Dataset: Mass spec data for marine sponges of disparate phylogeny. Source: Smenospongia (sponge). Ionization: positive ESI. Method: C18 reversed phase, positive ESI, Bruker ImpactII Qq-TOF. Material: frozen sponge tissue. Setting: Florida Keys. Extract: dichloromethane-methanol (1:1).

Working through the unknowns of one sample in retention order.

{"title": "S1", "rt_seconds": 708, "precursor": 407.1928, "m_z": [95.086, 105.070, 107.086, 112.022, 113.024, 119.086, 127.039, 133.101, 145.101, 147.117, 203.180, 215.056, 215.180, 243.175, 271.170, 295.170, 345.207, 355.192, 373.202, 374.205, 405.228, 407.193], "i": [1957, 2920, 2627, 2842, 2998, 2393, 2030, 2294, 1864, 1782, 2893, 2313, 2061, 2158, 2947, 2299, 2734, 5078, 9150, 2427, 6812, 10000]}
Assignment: Fragments with one fitting formula: 147.117 C11H15+, 145.101 C11H13+, 133.101 C10H13+, 119.086 C9H11+, 113.024 C5H5O3+, 107.086 C8H11+, 105.070 C8H9+, 95.086 C7H11+.

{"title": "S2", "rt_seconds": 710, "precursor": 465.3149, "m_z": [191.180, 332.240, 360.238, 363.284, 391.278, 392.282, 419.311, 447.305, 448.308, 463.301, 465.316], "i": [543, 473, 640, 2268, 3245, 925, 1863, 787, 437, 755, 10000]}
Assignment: Neutral losses: H2O to 447.305, CH2O2 to 419.311. Formula candidates: C26H45N2O3S+, score 0.69. Top candidate: [M+H]+ of C26H44N2O3S. If C26H45N2O3S+: fragments: 447.305 C26H43N2O2S+, 419.311 C25H43N2OS+, 391.278 C23H39N2OS+, 363.284 C22H39N2S+, 360.238 C22H34NOS+, 332.240 C21H34NS+.

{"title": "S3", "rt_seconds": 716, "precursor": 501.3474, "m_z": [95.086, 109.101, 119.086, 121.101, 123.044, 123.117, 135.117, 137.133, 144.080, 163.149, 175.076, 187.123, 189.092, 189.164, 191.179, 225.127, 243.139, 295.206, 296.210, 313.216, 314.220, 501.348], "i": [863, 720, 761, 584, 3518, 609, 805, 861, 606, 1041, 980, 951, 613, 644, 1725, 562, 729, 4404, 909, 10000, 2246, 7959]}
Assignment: Fragments with one fitting formula: 163.149 C12H19+, 144.080 C10H10N+, 137.133 C10H17+, 135.117 C10H15+, 123.117 C9H15+, 121.101 C9H13+, 119.086 C9H11+, 109.101 C8H13+, 95.086 C7H11+.
